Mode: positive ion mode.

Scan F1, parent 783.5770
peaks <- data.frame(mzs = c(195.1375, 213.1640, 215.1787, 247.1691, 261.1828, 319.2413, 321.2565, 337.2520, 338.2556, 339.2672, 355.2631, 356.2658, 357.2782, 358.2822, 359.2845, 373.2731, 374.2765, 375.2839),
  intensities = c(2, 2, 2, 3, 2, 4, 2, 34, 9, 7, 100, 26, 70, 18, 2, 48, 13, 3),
  assignment = c(NA, NA, NA, NA, NA, NA, NA, "C24H33O+", NA, "C24H35O+", "C24H35O2+", NA, "C24H37O2+", NA, NA, "C24H37O3+", NA, NA))
What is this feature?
[M+H]+ of C48H78O8; a weak lead is CC(CCC(=O)O)C1CCC2C3C(O)CC4CC(OC(=O)CCC(C)C5CCC6C7C(O)CC8CC(O)CCC8(C)C7CC(O)C56C)CCC4(C)C3CCC12C or something close to it. Elutes at 6.1 min.
Candidates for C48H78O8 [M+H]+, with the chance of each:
- CC(CCC(=O)O)C1CCC2C3C(O)CC4CC(OC(=O)CCC(C)C5CCC6C7C(O)CC8CC(O)CCC8(C)C7CC(O)C56C)CCC4(C)C3CCC12C, p=38%
- CC(CCC(=O)OC1CCC2(C)C(C1)CC(O)C1C2CC(O)C2(C)C(C(C)CCC(=O)O)CCC12)C1CCC2C3CCC4CC(O)CCC4(C)C3CC(O)C12C, p=10%
- CC(CCC(=O)OC1CCC2(C)C(C1)CC(O)C1C2CC(O)C2(C)C(C(C)CCC(=O)O)CCC12)C1CCC2C3C(O)CC4CC(O)CCC4(C)C3CCC12C, p=7%
- not listed, p=45%

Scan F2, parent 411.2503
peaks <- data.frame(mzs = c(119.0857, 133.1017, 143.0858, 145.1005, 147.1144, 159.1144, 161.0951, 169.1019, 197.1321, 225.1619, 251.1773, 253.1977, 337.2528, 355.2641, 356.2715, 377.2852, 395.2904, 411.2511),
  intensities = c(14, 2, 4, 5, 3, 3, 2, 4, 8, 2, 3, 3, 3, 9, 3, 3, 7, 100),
  assignment = c("C9H11+", "C10H13+", "C11H11+", "C11H13+", NA, NA, "C11H13O+", NA, "C15H17+", NA, NA, NA, "C24H33O+ (H3NaO3 lost)", NA, NA, NA, NA, "precursor"))
Identity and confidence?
Likely formula C24H36O4 ([M+Na]+, ion C24H36NaO4+). Elutes at 5.8 min.
Candidates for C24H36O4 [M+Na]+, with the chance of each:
- 3,12-Diketocholanic acid, CC(CCC(=O)O)C1CCC2C3CCC4CC(=O)CCC4(C)C3CC(=O)C12C, p=39%
- 7alpha-hydroxy-3-oxochol-4-en-24-oate, CC(CCC(=O)O)C1CCC2C3C(O)CC4=CC(=O)CCC4(C)C3CCC12C, p=16%
- 3,6-Diketocholanic acid, CC(CCC(=O)O)C1CCC2C3CC(=O)C4CC(=O)CCC4(C)C3CCC12C, p=8%
- CC(CCC(=O)O)C1CC(=O)C2=C3CCC4CC(O)CCC4(C)C3CCC21C, p=5%
- not listed, p=32%

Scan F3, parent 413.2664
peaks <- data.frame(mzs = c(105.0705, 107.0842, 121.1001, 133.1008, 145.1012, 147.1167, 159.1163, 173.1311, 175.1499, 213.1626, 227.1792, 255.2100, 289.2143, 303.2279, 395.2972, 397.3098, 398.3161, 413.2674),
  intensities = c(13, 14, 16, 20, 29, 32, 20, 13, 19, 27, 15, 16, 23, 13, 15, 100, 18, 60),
  assignment = c("C8H9+", NA, "C9H13+", "C10H13+", "C11H13+", "C11H15+", "C12H15+", "C13H17+", NA, "C16H21+", "C17H23+", "C19H27+", NA, "C18H32NaO2+", NA, NA, NA, "precursor"))
Best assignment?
Likely formula C24H38O4 ([M+Na]+, ion C24H38NaO4+). Class: Steroids and steroid derivatives. Elutes at 6.1 min.
Candidates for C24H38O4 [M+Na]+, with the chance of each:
- Apocholic acid, CC(CCC(=O)O)C1CCC2=C3CCC4CC(O)CCC4(C)C3CC(O)C21C, p=29%
- 7alpha,12alpha-Dihydroxy-5beta-chol-2-en-24-oic Acid, CC(CCC(=O)O)C1CCC2C3C(O)CC4CC=CCC4(C)C3CC(O)C12C, p=5%
- not listed, p=66%

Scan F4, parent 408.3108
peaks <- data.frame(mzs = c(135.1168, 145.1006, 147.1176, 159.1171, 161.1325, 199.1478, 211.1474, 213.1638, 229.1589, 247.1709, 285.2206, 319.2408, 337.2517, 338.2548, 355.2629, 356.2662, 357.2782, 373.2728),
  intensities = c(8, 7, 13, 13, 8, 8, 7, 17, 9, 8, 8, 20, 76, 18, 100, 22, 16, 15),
  assignment = c("C10H15+", "C11H13+", NA, "C12H15+", "C12H17+", "C15H19+", "C16H19+", "C16H21+", NA, NA, NA, "C24H31+ (H11NO4 lost)", "C24H33O+ (H9NO3 lost)", NA, "C24H35O2+ (2 H2O + NH3 lost)", NA, NA, "C24H37O3+ (H2O + NH3 lost)"))
Identity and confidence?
[M+NH4]+ of C24H38O4; a weak lead is 7alpha-hydroxy-3-oxo-5beta-cholan-24-oate, CC(CCC(=O)O)C1CCC2C3C(O)CC4CC(=O)CCC4(C)C3CCC12C or something close to it. Class: Steroids and steroid derivatives. Elutes at 6.1 min.
Candidates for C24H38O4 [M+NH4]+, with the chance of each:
- 7alpha-hydroxy-3-oxo-5beta-cholan-24-oate, CC(CCC(=O)O)C1CCC2C3C(O)CC4CC(=O)CCC4(C)C3CCC12C, p=41%
- 12alpha-hydroxy-3-oxo-5beta-cholan-24-oate, CC(CCC(=O)O)C1CCC2C3CCC4CC(=O)CCC4(C)C3CC(O)C12C, p=24%
- 3beta-Hydroxy-11-oxo-5beta-cholan-24-oic Acid, CC(CCC(=O)O)C1CCC2C3CCC4CC(O)CCC4(C)C3C(=O)CC12C, p=6%
- CC(CCC(=O)O)C1CCC2C3CC(=O)C4CC(O)CCC4(C)C3CCC12C, p=5%
- not listed, p=24%

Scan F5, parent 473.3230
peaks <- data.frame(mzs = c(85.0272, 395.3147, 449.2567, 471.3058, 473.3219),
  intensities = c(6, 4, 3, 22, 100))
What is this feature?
Ion formula probably C27H46NaO5+. Elutes at 6.2 min.

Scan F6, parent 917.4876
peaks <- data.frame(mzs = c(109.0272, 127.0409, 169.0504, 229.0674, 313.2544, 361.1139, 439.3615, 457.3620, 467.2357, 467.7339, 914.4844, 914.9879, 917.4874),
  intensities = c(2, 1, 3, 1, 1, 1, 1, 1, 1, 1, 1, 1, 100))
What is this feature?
Ion formula probably C47H74NaO16+. This scan alone may not settle the call. Elutes at 6.3 min.

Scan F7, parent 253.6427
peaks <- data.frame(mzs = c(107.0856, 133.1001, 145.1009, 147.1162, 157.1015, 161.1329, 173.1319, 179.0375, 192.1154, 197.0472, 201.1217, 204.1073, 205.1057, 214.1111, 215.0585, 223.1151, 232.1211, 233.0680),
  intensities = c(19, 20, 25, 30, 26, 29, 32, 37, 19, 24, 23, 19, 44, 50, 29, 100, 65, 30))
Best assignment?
No confident match or formula. Elutes at 5.8 min.

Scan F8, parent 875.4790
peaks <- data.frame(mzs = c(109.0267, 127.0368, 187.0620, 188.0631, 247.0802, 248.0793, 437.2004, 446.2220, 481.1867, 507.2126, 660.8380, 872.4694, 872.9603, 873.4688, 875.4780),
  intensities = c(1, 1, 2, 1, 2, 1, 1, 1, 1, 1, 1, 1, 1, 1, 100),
  assignment = c("C4H6NaO2+", "C4H8NaO3+", NA, NA, "C10H15O7+", "C15H13NaO2+•", NA, NA, NA, NA, NA, NA, NA, NA, "precursor"))
What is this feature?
Ion formula probably C45H72NaO15+. This scan alone may not settle the call. Elutes at 5.9 min.

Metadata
Organism or sample type: Acinonyx jubatus
Acquired on: maXis
This injection: method: C18 UHPLC, maXis Q-TOF, positive mode; extract: 50% methanol; treatment: diet transition phase 2; material: feces
Dataset: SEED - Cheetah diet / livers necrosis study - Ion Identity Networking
Tags: cheetah, liver, diet, food, fecal
Accession: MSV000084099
